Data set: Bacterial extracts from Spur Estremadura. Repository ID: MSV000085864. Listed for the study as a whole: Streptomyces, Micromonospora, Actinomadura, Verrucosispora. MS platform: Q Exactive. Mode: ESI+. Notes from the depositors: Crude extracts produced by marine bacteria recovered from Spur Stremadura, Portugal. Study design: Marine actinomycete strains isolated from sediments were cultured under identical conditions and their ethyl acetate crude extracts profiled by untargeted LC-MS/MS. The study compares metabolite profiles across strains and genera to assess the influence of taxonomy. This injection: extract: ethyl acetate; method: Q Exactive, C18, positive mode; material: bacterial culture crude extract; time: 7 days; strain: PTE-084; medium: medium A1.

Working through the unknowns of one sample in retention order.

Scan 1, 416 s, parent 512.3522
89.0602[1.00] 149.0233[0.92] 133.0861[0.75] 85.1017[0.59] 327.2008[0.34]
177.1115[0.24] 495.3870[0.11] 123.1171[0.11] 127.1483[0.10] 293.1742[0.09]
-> Small ions: 127.1483 C9H19+, 123.1171 C9H15+, 89.0602 C4H9O2+, 85.1017 C6H13+. No formula scored well. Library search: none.

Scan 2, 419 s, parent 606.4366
129.0911[1.00](C7H13O2+) 249.1484[0.89](C15H21O3+) 97.0652[0.57](C6H9O+) 85.0653[0.54](C5H9O+) 111.0807[0.31](C7H11O+)
231.1375[0.25](C15H19O2+) 397.2745[0.25] 543.3657[0.20] 379.2645[0.12] 87.0811[0.12](C5H11O+)
-> Best ion formula, uncertain: C35H60NO7+.

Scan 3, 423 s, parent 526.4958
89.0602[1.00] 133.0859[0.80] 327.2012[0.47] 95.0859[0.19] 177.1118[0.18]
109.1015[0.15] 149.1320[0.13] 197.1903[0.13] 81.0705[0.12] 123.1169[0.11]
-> Small ions: 149.1320 C11H17+, 123.1169 C9H15+, 109.1015 C8H13+, 95.0859 C7H11+, 89.0602 C4H9O2+, 81.0705 C6H9+. No formula scored well. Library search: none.

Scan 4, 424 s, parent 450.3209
113.0964[1.00](C7H13O+) 141.1274[0.69](C9H17O+) 149.0234[0.55](C8H5O3+) 85.1017[0.41](C6H13+) 127.1117[0.11](C8H15O+)
123.1171[0.10](C9H15+) 80.9485[0.09] 81.0704[0.09](C6H9+) 127.1486[0.08](C9H19+) 109.1015[0.07](C8H13+)
-> Ion C26H44NO5+, likely [M+NH4]+ of C26H40O5; structure open. Class: Benzene and substituted derivatives.

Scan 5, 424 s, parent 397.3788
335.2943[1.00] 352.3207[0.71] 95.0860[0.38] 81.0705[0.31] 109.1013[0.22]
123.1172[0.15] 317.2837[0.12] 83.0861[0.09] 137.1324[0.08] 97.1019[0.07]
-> Neutral losses: C2H7N to 352.3207. Small ions: 137.1324 C10H17+, 123.1172 C9H15+, 109.1013 C8H13+, 97.1019 C7H13+, 95.0860 C7H11+, 83.0861 C6H11+, 81.0705 C6H9+. Ranked ion formulas (unconfirmed): C24H49N2O2+ (73% of fragment height). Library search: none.

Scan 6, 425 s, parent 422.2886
113.0964[1.00](C7H13O+) 149.0233[0.49](C8H5O3+) 85.1017[0.36](C6H13+) 127.1121[0.16](C8H15O+) 85.0653[0.13](C5H9O+)
195.1233[0.12](C8H19O5+) 89.0602[0.10] 109.1015[0.07](C8H13+) 95.0858[0.07](C7H11+) 151.0288[0.06]
-> Best ion formula, uncertain: C24H40NO5+. A better scan would help confirm this.

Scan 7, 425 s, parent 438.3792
89.0602[1.00] 133.0859[0.80] 239.1487[0.75](C10H23O6+) 149.0237[0.15] 85.1020[0.14](C6H13+)
421.3540[0.11](C23H49O6+) 177.1125[0.11] 151.0285[0.06] 239.1719[0.06] 151.0954[0.05]
-> Ion C23H52NO6+, likely [M+NH4]+ of C23H48O6; structure open. Class: Organooxygen compounds.
Structure candidates for C23H48O6 [M+NH4]+, most likely first: 2-[2-[2-[2-(2-tridecoxyethoxy)ethoxy]ethoxy]ethoxy]ethanol, CCCCCCCCCCCCCOCCOCCOCCOCCOCCO (0.13); CCCCCCCCCCCC(C)OCCOCCOCCOCCOCCO (in silico) (0.08); CCCCCCCC(CCCCC)OCCOCCOCCOCCOCCO (0.03); not listed (0.76)

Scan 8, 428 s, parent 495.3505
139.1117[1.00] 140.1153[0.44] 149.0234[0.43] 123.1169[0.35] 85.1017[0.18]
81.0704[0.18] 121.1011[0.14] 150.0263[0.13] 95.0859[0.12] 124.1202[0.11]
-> Ion formula C28H48NO6+; adduct and structure open. What was isolated is the M+1 isotope of that ion.

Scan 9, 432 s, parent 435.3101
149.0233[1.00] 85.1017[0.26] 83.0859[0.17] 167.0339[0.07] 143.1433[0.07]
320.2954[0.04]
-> Ranked ion formulas (unconfirmed): C26H43O5+ (54% of fragment height). The first would be C26H42O5 as [M+H]+. Under C26H43O5+: fragments: 167.0339 C8H7O4+, 149.0233 C8H5O3+, 143.1433 C9H19O+, 85.1017 C6H13+, 83.0859 C6H11+. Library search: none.

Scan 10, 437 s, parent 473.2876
399.2138[1.00](C22H32NaO5+) 427.2447[0.43](C24H36NaO5+) 171.0051[0.32] 473.2867[0.26](C26H42NaO6+ precursor) 315.1558[0.22]
385.1971[0.21] 185.0571[0.18](C10H10NaO2+) 269.1504[0.15] 371.1844[0.14](C20H28NaO5+) 383.2188[0.13](C22H32NaO4+)
-> Best ion formula, uncertain: C26H42NaO6+.

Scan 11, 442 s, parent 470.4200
155.0702[1.00](C8H11O3+) 85.1017[0.73](C6H13+) 81.0704[0.24](C6H9+) 281.2106[0.16] 127.0753[0.16](C7H11O2+)
127.1481[0.16](C9H19+) 109.0650[0.12](C7H9O+) 173.0812[0.05](C8H13O4+) 149.0234[0.04]
-> Tentatively bis(8-methylnonyl) cyclohexane-1,2-dicarboxylate, CC(C)CCCCCCCOC(=O)C1CCCCC1C(=O)OCCCCCCCC(C)C or a related isomer (C28H52O4, [M+NH4]+).
Structure candidates for C28H52O4 [M+NH4]+, most likely first: CC(C)CCCCCCCCOC(=O)C1CCCCC1C(=O)OCCCCCCC(C)C (0.21); bis(8-methylnonyl) cyclohexane-1,2-dicarboxylate, CC(C)CCCCCCCOC(=O)C1CCCCC1C(=O)OCCCCCCCC(C)C (0.11); 1-O-nonyl 2-O-undecyl cyclohexane-1,2-dicarboxylate, CCCCCCCCCCCOC(=O)C1CCCCC1C(=O)OCCCCCCCCC (0.05); CCCCCCCCCCCOC(=O)C1CCCCC1C(=O)OCCCCCCC(C)C (0.04); not listed (0.59)

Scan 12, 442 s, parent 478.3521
141.1273[1.00](C9H17O+) 149.0233[0.26](C8H5O3+) 85.1017[0.17](C6H13+) 123.1171[0.06](C9H15+) 85.0653[0.06](C5H9O+)
81.0705[0.06](C6H9+)
-> Best ion formula, uncertain: C28H48NO5+.

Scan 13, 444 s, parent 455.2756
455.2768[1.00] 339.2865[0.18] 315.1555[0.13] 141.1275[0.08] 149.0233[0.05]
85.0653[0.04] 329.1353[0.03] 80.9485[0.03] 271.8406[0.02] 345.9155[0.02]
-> Ion formula C26H40NaO5+; adduct and structure open. This ion alone may not settle the call.

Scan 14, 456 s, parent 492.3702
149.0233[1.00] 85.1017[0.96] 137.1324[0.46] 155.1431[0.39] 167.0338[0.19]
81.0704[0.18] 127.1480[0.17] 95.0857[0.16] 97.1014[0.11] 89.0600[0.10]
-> Small ions: 137.1324 C10H17+, 127.1480 C9H19+, 97.1014 C7H13+, 95.0857 C7H11+, 89.0600 C4H9O2+, 85.1017 C6H13+, 81.0704 C6H9+. No formula scored well. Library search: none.

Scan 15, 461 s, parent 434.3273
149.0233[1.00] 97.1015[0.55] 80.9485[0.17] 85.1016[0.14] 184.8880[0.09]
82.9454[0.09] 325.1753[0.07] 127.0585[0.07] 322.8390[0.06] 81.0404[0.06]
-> Ranked ion formulas (unconfirmed): C26H44NO4+ (43% of fragment height). The first would be C26H43NO4 as [M+H]+. Under C26H44NO4+: assigned ions: 149.0233 C8H5O3+, 97.1015 C7H13+, 85.1016 C6H13+. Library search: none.

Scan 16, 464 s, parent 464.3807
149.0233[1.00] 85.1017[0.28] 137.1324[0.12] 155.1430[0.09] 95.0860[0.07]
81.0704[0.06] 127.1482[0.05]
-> Small ions: 137.1324 C10H17+, 95.0860 C7H11+, 85.1017 C6H13+, 81.0704 C6H9+. No formula scored well. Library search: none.

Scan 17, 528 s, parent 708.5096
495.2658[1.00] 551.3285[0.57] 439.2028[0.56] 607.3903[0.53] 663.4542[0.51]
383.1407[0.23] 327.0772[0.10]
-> Neutral losses: C2H7N to 663.4542. Ranked ion formulas (unconfirmed): C37H76NO7P2+ (80% of fragment height). The first would be C37H75NO7P2 as [M+H]+. Under C37H76NO7P2+: assigned ions: 663.4542 C35H69O7P2+, 607.3903 C31H61O7P2+, 551.3285 C27H53O7P2+, 495.2658 C23H45O7P2+, 439.2028 C19H37O7P2+. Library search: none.

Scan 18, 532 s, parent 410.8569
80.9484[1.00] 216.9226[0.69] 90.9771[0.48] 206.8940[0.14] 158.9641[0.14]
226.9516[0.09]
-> Likely inorganic or metal-containing ion.

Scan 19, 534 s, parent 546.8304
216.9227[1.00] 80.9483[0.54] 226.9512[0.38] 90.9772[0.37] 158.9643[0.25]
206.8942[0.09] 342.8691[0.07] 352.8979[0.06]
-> Likely inorganic or metal-containing ion.

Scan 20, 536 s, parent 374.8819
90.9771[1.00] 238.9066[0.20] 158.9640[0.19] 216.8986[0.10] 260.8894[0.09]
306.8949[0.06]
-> Likely inorganic or metal-containing ion.

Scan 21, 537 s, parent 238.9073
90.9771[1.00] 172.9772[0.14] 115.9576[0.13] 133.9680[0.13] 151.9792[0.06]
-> Likely inorganic or metal-containing ion.

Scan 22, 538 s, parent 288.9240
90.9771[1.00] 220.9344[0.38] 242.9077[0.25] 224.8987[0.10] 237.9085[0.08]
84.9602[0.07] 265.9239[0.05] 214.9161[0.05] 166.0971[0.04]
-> Likely inorganic or metal-containing ion.

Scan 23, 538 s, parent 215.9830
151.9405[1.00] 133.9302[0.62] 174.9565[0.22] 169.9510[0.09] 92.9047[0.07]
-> Likely inorganic or metal-containing ion.

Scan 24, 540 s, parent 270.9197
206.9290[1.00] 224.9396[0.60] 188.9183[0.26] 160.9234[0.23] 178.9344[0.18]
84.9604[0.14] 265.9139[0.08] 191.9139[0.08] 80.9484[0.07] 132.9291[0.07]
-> Likely inorganic or metal-containing ion.

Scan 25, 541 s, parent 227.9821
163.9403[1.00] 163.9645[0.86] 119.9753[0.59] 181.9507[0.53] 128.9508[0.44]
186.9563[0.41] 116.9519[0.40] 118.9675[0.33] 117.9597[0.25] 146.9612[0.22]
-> Likely inorganic or metal-containing ion.

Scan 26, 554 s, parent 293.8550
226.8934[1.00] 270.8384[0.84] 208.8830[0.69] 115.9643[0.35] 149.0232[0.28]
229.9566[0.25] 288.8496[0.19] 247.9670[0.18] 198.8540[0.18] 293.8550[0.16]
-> Likely inorganic or metal-containing ion.

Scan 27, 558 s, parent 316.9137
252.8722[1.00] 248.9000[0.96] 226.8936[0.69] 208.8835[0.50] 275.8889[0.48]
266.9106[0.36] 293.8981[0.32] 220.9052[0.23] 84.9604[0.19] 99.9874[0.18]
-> Likely inorganic or metal-containing ion.

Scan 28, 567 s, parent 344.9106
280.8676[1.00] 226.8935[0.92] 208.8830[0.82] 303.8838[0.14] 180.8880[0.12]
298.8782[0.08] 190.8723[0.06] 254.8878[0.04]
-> Likely inorganic or metal-containing ion.

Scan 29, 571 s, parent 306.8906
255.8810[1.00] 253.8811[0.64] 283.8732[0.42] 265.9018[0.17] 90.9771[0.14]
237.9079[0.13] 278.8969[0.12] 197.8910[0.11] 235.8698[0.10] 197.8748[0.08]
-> Likely inorganic or metal-containing ion.

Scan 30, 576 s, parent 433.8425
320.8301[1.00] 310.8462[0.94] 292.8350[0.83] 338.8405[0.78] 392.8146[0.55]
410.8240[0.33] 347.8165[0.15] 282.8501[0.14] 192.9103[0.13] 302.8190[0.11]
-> Likely inorganic or metal-containing ion.

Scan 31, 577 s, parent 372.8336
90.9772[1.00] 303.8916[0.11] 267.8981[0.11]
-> Likely inorganic or metal-containing ion.

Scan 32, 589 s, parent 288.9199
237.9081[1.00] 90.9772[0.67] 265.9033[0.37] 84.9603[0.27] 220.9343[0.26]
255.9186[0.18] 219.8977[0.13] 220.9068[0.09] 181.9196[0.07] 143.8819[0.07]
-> Likely inorganic or metal-containing ion.

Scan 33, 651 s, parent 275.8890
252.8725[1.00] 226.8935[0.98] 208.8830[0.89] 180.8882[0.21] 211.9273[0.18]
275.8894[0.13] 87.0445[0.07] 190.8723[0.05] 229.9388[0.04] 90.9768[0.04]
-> Likely inorganic or metal-containing ion.

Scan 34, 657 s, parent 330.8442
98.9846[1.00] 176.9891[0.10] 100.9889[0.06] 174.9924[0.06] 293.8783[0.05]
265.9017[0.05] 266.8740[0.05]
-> Likely inorganic or metal-containing ion.
